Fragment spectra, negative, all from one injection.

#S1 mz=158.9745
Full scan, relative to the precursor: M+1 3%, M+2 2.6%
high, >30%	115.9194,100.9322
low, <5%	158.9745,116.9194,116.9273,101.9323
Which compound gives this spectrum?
Reads as inorganic or metal-containing ion. Confidence 0.80. Elutes at 467 s. CE 21.5.

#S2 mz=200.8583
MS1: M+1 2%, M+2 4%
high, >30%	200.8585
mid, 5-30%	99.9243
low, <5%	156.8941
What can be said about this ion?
Reads as inorganic or metal-containing ion. This scan alone may not settle the call. Confidence 0.78. Elutes at 467 s. CE 21.5.

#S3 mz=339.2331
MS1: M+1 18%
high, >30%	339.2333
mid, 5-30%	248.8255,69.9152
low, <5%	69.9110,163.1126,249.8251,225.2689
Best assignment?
The ion is C23H31O2-. This scan alone may not settle the call. Elutes at 467 s. CE 21.5.

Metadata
Source: Solanum lycopersicum
Acquired on: Thermo Q Exactive Plus Orbitrap
Method: C30 reversed phase, negative mode
Extract: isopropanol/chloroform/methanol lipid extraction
Material: roots
Strain: Moneymaker
Treatment: control (no waterlogging)
Sample: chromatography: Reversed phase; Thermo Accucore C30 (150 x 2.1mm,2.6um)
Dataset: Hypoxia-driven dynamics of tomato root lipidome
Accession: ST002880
